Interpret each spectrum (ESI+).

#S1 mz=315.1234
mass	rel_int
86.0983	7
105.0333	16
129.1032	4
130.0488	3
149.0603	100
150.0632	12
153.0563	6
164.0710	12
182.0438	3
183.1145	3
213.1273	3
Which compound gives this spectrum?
Likely Diethylene glycol dibenzoate, O=C(OCCOCCOC(=O)c1ccccc1)c1ccccc1 (C18H18O5, [M+H]+). This scan alone may not settle the call. Observed at 28 s.
Possible structures for C18H18O5 [M+H]+ (probability): Diethylene glycol dibenzoate, O=C(OCCOCCOC(=O)c1ccccc1)c1ccccc1 77%; not listed 23%

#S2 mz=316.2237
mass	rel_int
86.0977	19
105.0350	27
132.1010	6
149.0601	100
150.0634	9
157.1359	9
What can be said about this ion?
Likely formula C15H29N3O4 ([M+H]+, ion C15H30N3O4+). This scan alone may not settle the call. Observed at 213 s.
Possible structures for C15H29N3O4 [M+H]+ (probability): Ala-Leu-Leu, CC(C)CC(NC(=O)C(CC(C)C)NC(=O)C(C)N)C(=O)O 10%; Ala-Leu-Ile, CCC(C)C(NC(=O)C(CC(C)C)NC(=O)C(C)N)C(=O)O 4%; Ala-Ile-Ile, CCC(C)C(NC(=O)C(NC(=O)C(C)N)C(C)CC)C(=O)O 3%; Ala-Ile-Leu, CCC(C)C(NC(=O)C(C)N)C(=O)NC(CC(C)C)C(=O)O 3%; not listed 80%

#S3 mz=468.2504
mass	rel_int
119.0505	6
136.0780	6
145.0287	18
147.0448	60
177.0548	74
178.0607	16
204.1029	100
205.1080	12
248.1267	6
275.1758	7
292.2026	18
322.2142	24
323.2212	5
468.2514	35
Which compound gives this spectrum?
[M+H]+ of C26H33N3O5; a weak lead is COc1cc(C=CC(=O)NCCCCN(CCCN)C(=O)C=Cc2ccc(O)cc2)ccc1O or something close to it. Class: Cinnamic acids and derivatives. Observed at 234 s.
Possible structures for C26H33N3O5 [M+H]+ (probability): COc1cc(C=CC(=O)NCCCCN(CCCN)C(=O)C=Cc2ccc(O)cc2)ccc1O 12%; COc1cc(C=CC(=O)NCCCCNCCCNC(=O)C=Cc2ccc(O)cc2)ccc1O 11%; COc1cc(C=CC(=O)N(CCCCN)CCCNC(=O)C=Cc2ccc(O)cc2)ccc1O 10%; COc1cc(C=CC(=O)NCCCNCCCCNC(=O)C=Cc2ccc(O)cc2)ccc1O 5%; not listed 62%

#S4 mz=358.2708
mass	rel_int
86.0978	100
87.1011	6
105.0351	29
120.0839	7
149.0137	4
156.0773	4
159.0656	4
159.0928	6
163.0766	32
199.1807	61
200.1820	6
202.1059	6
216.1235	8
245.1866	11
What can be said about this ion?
Likely formula C18H35N3O4 ([M+H]+, ion C18H36N3O4+). This scan alone may not settle the call. Observed at 241 s.
Possible structures for C18H35N3O4 [M+H]+ (probability): Leu-leu-leu, CC(C)CC(N)C(=O)NC(CC(C)C)C(=O)NC(CC(C)C)C(=O)O 13%; Ile-Ile-Ile, CCC(C)C(N)C(=O)NC(C(=O)NC(C(=O)O)C(C)CC)C(C)CC 3%; not listed 84%

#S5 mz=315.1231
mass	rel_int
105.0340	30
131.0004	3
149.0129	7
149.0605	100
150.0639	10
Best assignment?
[M+H]+ of C18H18O5; best candidate, uncertain: Diethylene glycol dibenzoate, O=C(OCCOCCOC(=O)c1ccccc1)c1ccccc1. Observed at 73 s.
Possible structures for C18H18O5 [M+H]+ (probability): Diethylene glycol dibenzoate, O=C(OCCOCCOC(=O)c1ccccc1)c1ccccc1 69%; not listed 31%

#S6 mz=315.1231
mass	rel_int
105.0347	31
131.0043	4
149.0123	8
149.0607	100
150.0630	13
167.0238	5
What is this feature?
[M+H]+ of C18H18O5; best candidate, uncertain: Diethylene glycol dibenzoate, O=C(OCCOCCOC(=O)c1ccccc1)c1ccccc1. Observed at 234 s.
Possible structures for C18H18O5 [M+H]+ (probability): Diethylene glycol dibenzoate, O=C(OCCOCCOC(=O)c1ccccc1)c1ccccc1 69%; not listed 31%

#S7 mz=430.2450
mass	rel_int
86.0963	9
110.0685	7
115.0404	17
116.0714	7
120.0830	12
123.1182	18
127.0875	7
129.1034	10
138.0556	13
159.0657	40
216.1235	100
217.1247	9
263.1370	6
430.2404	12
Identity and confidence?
Likely COC(=O)CCC(=O)OCCN1C(C)(C)CC(OC(=O)CCC(=O)OC)CC1(C)C (C21H35NO8, [M+H]+). Observed at 236 s.
Possible structures for C21H35NO8 [M+H]+ (probability): COC(=O)CCC(=O)OCCN1C(C)(C)CC(OC(=O)CCC(=O)OC)CC1(C)C 75%; not listed 25%

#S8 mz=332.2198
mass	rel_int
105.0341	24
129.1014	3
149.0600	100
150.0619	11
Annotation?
Likely formula C15H29N3O5 ([M+H]+, ion C15H30N3O5+). This scan alone may not settle the call. Observed at 207 s.
Possible structures for C15H29N3O5 [M+H]+ (probability): Ser-Leu-Leu, CC(C)CC(NC(=O)C(CC(C)C)NC(=O)C(N)CO)C(=O)O 12%; Ser-Ile-Leu, CCC(C)C(NC(=O)C(N)CO)C(=O)NC(CC(C)C)C(=O)O 4%; Ser-Leu-Ile, CCC(C)C(NC(=O)C(CC(C)C)NC(=O)C(N)CO)C(=O)O 3%; Ser-Ile-Ile, CCC(C)C(NC(=O)C(NC(=O)C(N)CO)C(C)CC)C(=O)O 3%; not listed 78%

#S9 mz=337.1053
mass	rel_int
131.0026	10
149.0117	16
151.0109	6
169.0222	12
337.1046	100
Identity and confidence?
The ion is C18H18NaO5+. This ion alone may not settle the call. Observed at 255 s.

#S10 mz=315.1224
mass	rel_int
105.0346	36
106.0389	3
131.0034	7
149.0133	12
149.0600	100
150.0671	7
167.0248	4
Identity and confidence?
[M+H]+ of C18H18O5; best candidate, uncertain: Diethylene glycol dibenzoate, O=C(OCCOCCOC(=O)c1ccccc1)c1ccccc1. Observed at 169 s.
Possible structures for C18H18O5 [M+H]+ (probability): Diethylene glycol dibenzoate, O=C(OCCOCCOC(=O)c1ccccc1)c1ccccc1 69%; not listed 31%

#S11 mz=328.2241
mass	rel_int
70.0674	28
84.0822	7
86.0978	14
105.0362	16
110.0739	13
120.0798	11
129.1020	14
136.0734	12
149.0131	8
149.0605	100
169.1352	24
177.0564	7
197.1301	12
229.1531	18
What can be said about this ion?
Ion formula probably C16H30N3O4+. This scan alone may not settle the call. Observed at 188 s.
Possible structures for C16H29N3O4 [M+H]+ (probability): Pro-Val-Ile, CCC(C)C(NC(=O)C(NC(=O)C1CCCN1)C(C)C)C(=O)O 23%; Diprotin B, CC(C)CC(NC(=O)C1CCCN1C(=O)C(N)C(C)C)C(=O)O 8%; CCC(C)C(NC(=O)C1CCCN1C(=O)C(N)C(C)C)C(=O)O 3%; not listed 66%

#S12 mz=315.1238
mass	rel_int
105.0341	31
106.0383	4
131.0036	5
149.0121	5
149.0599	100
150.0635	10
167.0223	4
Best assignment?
[M+H]+ of C18H18O5; best candidate, uncertain: Diethylene glycol dibenzoate, O=C(OCCOCCOC(=O)c1ccccc1)c1ccccc1. Observed at 2 s.
Possible structures for C18H18O5 [M+H]+ (probability): Diethylene glycol dibenzoate, O=C(OCCOCCOC(=O)c1ccccc1)c1ccccc1 69%; not listed 31%

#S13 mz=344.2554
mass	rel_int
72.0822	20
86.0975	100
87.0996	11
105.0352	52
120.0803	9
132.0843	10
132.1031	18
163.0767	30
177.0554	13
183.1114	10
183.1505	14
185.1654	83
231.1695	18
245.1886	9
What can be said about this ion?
Likely formula C17H33N3O4 ([M+H]+, ion C17H34N3O4+). Observed at 223 s.
Possible structures for C17H33N3O4 [M+H]+ (probability): Leu-Val-Ile, CCC(C)C(NC(=O)C(NC(=O)C(N)CC(C)C)C(C)C)C(=O)O 13%; Ile-Val-Leu, CCC(C)C(N)C(=O)NC(C(=O)NC(CC(C)C)C(=O)O)C(C)C 4%; not listed 83%

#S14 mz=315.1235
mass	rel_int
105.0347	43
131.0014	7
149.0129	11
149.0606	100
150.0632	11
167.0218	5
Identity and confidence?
[M+H]+ of C18H18O5; best candidate, uncertain: Diethylene glycol dibenzoate, O=C(OCCOCCOC(=O)c1ccccc1)c1ccccc1. Observed at 105 s.
Possible structures for C18H18O5 [M+H]+ (probability): Diethylene glycol dibenzoate, O=C(OCCOCCOC(=O)c1ccccc1)c1ccccc1 69%; not listed 31%

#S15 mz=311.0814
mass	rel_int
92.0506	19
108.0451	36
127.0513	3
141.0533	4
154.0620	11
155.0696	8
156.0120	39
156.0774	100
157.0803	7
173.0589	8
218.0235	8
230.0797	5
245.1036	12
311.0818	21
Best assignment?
Likely Sulfadimethoxine, COc1cc(NS(=O)(=O)c2ccc(N)cc2)nc(OC)n1 (C12H14N4O4S, [M+H]+). Class: Benzene and substituted derivatives. Observed at 262 s.
Possible structures for C12H14N4O4S [M+H]+ (probability): Sulfadimethoxine, COc1cc(NS(=O)(=O)c2ccc(N)cc2)nc(OC)n1 79%; sulphamoprine, COc1cc(OC)nc(NS(=O)(=O)c2ccc(N)cc2)n1 9%; Sulfadoxine, COc1ncnc(NS(=O)(=O)c2ccc(N)cc2)c1OC 5%; not listed 7%

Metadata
Source given for the study: food fermentation metagenome
Acquired on: maXis
Preparation in this study: Ethanol extraction of fermented liquids; C18 reversed-phase UHPLC, Bruker maXis Impact, positive polarity LC-MS/MS.
This injection: method: C18 RP-UHPLC, positive mode, maXis Impact; extract: ethanol
Project: GFOP - Food - Plate3 fermentedLQ
